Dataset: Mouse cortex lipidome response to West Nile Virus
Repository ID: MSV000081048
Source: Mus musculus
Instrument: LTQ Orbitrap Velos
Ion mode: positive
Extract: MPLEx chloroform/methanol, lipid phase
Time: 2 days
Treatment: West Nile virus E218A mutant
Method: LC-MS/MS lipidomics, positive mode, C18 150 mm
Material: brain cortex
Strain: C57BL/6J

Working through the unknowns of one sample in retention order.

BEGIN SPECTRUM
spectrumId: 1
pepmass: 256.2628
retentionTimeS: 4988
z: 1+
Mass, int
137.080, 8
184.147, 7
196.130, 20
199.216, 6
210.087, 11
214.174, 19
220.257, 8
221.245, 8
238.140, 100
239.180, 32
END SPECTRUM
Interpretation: Ion formula probably C16H34NO+. Much of the strong signal is not assigned to this ion.

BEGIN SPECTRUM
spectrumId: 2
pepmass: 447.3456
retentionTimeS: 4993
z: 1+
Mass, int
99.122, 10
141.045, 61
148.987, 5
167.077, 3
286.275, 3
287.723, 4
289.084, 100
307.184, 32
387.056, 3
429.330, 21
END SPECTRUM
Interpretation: Ion formula probably C28H47O4+. A better scan would help confirm this. Much of the strong signal is not assigned to this ion.

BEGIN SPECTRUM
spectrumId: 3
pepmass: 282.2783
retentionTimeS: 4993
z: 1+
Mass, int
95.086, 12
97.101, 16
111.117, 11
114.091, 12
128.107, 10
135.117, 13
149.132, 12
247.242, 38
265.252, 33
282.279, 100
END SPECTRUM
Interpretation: Tentatively the lipid FA 18:1 amide (C18H35NO, [M+H]+).
Assigned peaks: 95.086: C7H11+; 97.101: C7H13+; 111.117: C8H15+; 114.091: C6H12NO+; 128.107: C7H14NO+; 135.117: C10H15+; 149.132: C11H17+; 247.242: C18H31+; 265.252: C18H33O+; 282.279: C18H36NO+ (precursor)

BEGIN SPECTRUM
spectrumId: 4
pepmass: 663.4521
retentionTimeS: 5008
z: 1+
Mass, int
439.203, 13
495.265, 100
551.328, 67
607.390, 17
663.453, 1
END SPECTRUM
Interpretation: Likely Tris(2,4-di-tert-butylphenyl)phosphate, CC(C)(C)c1ccc(OP(=O)(Oc2ccc(C(C)(C)C)cc2C(C)(C)C)Oc2ccc(C(C)(C)C)cc2C(C)(C)C)c(C(C)(C)C)c1 (C42H63O4P, [M+H]+). Class: Organic phosphoric acids and derivatives.
Assigned peaks: 439.203: C26H32O4P+; 495.265: C30H40O4P+; 551.328: C34H48O4P+; 607.390: C38H56O4P+; 663.453: C42H64O4P+ (precursor)
Possible structures for C42H63O4P [M+H]+ (probability): Tris(2,4-di-tert-butylphenyl)phosphate, CC(C)(C)c1ccc(OP(=O)(Oc2ccc(C(C)(C)C)cc2C(C)(C)C)Oc2ccc(C(C)(C)C)cc2C(C)(C)C)c(C(C)(C)C)c1 0.80; tris(3,5-ditert-butylphenyl) phosphate, CC(C)(C)c1cc(OP(=O)(Oc2cc(C(C)(C)C)cc(C(C)(C)C)c2)Oc2cc(C(C)(C)C)cc(C(C)(C)C)c2)cc(C(C)(C)C)c1 0.04; none of these 0.16

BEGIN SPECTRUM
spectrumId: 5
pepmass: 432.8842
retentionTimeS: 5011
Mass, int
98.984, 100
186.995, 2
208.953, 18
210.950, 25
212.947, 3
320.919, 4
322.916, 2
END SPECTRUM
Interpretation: Reads as inorganic or metal-containing ion.

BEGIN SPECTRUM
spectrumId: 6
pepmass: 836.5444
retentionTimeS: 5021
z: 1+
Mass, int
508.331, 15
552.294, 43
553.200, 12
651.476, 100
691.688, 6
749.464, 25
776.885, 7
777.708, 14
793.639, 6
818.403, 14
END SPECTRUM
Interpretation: Tentatively the lipid PS 40:6 (C46H78NO10P, [M+H]+). A better scan would help confirm this.
Assigned peaks: 508.331: C29H49O5P+•; 552.294: C25H47NO10P+; 749.464: C41H68NO9P+•

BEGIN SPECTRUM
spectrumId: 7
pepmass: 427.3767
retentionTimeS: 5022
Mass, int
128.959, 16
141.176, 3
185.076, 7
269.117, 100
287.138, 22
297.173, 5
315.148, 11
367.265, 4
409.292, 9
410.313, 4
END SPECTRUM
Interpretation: The ion is C26H51O4+. A better scan would help confirm this. Much of the strong signal is not assigned to this ion.

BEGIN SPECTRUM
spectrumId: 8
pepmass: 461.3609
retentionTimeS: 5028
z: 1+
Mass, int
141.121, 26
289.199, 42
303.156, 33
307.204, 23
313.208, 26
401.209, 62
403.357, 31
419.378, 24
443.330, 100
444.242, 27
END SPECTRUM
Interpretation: Ion formula probably C29H49O4+. A better scan would help confirm this. Much of the strong signal is not assigned to this ion.

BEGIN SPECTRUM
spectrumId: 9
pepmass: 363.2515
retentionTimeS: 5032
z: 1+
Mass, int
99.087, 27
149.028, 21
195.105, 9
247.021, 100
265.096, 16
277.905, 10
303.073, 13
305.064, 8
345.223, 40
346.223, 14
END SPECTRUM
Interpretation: Ion formula probably C22H35O4+. A better scan would help confirm this. Much of the strong signal is not assigned to this ion.

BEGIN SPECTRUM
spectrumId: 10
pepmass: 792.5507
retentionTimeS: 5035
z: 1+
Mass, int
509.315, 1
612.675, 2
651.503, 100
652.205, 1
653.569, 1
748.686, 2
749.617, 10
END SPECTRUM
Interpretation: The ion is C45H79NO8P+. A better scan would help confirm this.

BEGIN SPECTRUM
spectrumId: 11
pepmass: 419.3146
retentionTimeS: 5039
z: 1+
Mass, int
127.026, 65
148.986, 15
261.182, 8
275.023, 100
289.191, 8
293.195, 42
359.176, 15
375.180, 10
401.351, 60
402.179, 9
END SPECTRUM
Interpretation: Ion formula probably C26H43O4+. A better scan would help confirm this. Much of the strong signal is not assigned to this ion.

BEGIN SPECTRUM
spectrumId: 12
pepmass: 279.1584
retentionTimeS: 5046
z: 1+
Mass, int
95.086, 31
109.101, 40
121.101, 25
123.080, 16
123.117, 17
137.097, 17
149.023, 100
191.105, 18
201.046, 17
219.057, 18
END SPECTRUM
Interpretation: Likely formula C16H22O4 ([M+H]+, ion C16H23O4+). Class: Benzene and substituted derivatives.
Assigned peaks: 95.086: C7H11+; 109.101: C8H13+; 121.101: C9H13+; 123.080: C8H11O+; 123.117: C9H15+; 137.097: C9H13O+; 149.023: C8H5O3+

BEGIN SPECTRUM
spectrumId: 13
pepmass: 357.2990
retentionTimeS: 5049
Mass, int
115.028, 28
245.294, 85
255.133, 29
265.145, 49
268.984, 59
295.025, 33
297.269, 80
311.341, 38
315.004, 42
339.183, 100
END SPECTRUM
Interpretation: Unknown.

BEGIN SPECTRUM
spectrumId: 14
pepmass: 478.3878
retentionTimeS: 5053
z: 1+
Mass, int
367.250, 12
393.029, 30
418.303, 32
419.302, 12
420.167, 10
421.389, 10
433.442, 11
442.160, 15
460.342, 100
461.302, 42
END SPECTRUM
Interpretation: Ion formula probably C29H52NO4+. Much of the strong signal is not assigned to this ion.

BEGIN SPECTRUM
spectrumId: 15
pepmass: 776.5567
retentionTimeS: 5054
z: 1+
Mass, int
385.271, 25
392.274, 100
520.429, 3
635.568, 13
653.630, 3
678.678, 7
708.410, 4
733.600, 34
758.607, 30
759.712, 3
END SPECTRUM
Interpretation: Ion formula probably C45H79NO7P+.

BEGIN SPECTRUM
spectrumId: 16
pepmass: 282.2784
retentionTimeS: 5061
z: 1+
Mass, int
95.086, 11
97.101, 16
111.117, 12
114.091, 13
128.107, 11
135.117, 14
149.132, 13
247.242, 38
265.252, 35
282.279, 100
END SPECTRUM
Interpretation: Tentatively the lipid FA 18:1 amide (C18H35NO, [M+H]+).
Assigned peaks: 95.086: C7H11+; 97.101: C7H13+; 111.117: C8H15+; 114.091: C6H12NO+; 128.107: C7H14NO+; 135.117: C10H15+; 149.132: C11H17+; 247.242: C18H31+; 265.252: C18H33O+; 282.279: C18H36NO+ (precursor)

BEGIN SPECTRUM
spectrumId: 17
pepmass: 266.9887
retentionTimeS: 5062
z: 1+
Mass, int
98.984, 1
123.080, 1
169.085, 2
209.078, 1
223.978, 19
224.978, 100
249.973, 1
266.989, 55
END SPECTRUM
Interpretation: Reads as inorganic or metal-containing ion.

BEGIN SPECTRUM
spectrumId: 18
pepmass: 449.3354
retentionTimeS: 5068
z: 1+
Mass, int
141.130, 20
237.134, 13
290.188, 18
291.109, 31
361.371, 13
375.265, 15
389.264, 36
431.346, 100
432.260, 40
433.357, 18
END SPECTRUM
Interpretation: Ion formula probably C26H45N2O4+. A better scan would help confirm this. Much of the strong signal is not assigned to this ion.

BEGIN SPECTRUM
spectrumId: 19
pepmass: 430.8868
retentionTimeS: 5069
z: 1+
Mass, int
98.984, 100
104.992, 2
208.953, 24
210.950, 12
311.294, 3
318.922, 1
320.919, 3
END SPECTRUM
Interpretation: Reads as inorganic or metal-containing ion.

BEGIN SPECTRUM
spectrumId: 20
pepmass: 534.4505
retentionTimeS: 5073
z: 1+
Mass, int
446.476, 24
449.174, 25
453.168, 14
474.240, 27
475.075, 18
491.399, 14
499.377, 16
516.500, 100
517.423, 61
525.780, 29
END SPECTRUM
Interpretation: Ion formula probably C33H60NO4+. Much of the strong signal is not assigned to this ion.

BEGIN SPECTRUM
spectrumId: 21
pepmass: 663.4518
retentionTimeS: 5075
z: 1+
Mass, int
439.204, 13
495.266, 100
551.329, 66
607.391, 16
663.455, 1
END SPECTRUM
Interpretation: Likely Tris(2,4-di-tert-butylphenyl)phosphate, CC(C)(C)c1ccc(OP(=O)(Oc2ccc(C(C)(C)C)cc2C(C)(C)C)Oc2ccc(C(C)(C)C)cc2C(C)(C)C)c(C(C)(C)C)c1 (C42H63O4P, [M+H]+). Class: Organic phosphoric acids and derivatives.
Assigned peaks: 439.204: C26H32O4P+; 495.266: C30H40O4P+; 551.329: C34H48O4P+; 607.391: C38H56O4P+; 663.455: C42H64O4P+ (precursor)
Possible structures for C42H63O4P [M+H]+ (probability): Tris(2,4-di-tert-butylphenyl)phosphate, CC(C)(C)c1ccc(OP(=O)(Oc2ccc(C(C)(C)C)cc2C(C)(C)C)Oc2ccc(C(C)(C)C)cc2C(C)(C)C)c(C(C)(C)C)c1 0.80; tris(3,5-ditert-butylphenyl) phosphate, CC(C)(C)c1cc(OP(=O)(Oc2cc(C(C)(C)C)cc(C(C)(C)C)c2)Oc2cc(C(C)(C)C)cc(C(C)(C)C)c2)cc(C(C)(C)C)c1 0.04; none of these 0.16

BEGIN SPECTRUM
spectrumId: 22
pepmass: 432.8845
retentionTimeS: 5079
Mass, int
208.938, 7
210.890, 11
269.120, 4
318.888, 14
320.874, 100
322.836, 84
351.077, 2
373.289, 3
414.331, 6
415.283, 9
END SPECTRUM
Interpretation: Reads as inorganic or metal-containing ion.

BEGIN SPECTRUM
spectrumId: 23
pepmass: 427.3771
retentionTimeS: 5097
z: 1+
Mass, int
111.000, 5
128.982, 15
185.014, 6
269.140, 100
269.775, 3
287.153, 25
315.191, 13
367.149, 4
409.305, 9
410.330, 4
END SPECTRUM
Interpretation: The ion is C26H51O4+. A better scan would help confirm this. Much of the strong signal is not assigned to this ion.

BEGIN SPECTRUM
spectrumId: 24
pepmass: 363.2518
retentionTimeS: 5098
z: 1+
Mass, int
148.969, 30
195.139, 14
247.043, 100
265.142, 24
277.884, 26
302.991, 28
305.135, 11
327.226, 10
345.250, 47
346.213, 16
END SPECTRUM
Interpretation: Ion formula probably C22H35O4+. Much of the strong signal is not assigned to this ion.

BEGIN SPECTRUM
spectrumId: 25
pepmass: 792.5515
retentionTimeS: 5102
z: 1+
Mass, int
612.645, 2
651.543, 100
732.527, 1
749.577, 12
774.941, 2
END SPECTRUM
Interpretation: Ion formula probably C45H79NO8P+.

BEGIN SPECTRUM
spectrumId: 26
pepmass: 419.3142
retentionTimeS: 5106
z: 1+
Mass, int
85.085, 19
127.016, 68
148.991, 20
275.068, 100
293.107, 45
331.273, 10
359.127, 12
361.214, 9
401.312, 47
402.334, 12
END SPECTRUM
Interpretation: Ion formula probably C26H43O4+. A better scan would help confirm this. Much of the strong signal is not assigned to this ion.

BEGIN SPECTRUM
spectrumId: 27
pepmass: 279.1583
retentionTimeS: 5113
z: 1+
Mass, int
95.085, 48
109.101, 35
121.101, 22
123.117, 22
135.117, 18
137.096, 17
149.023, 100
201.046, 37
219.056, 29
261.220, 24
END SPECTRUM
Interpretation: Likely formula C16H22O4 ([M+H]+, ion C16H23O4+). Class: Benzene and substituted derivatives.
Assigned peaks: 95.085: C7H11+; 109.101: C8H13+; 121.101: C9H13+; 123.117: C9H15+; 135.117: C10H15+; 137.096: C9H13O+; 149.023: C8H5O3+
Possible structures for C16H22O4 [M+H]+ (probability): Dibutyl phthalate, CCCCOC(=O)c1ccccc1C(=O)OCCCC 0.30; Diisobutyl phthalate, CC(C)COC(=O)c1ccccc1C(=O)OCC(C)C 0.07; none of these 0.63

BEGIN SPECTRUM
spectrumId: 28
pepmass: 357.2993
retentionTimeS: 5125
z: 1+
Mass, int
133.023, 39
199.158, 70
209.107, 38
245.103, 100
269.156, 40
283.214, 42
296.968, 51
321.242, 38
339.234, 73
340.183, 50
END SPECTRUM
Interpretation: Ion formula probably C21H41O4+. A better scan would help confirm this. Much of the strong signal is not assigned to this ion.

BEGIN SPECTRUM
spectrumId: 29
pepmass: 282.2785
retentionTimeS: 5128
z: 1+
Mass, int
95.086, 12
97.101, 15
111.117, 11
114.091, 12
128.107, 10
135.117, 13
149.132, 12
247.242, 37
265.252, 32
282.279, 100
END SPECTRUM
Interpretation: Tentatively the lipid FA 18:1 amide (C18H35NO, [M+H]+).
Assigned peaks: 95.086: C7H11+; 97.101: C7H13+; 111.117: C8H15+; 114.091: C6H12NO+; 128.107: C7H14NO+; 135.117: C10H15+; 149.132: C11H17+; 247.242: C18H31+; 265.252: C18H33O+; 282.279: C18H36NO+ (precursor)

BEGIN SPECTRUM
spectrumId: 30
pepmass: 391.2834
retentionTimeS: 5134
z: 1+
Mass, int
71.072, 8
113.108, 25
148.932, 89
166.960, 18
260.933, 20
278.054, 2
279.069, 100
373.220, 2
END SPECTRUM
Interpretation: Ion formula probably C24H39O4+. A better scan would help confirm this. Much of the strong signal is not assigned to this ion.
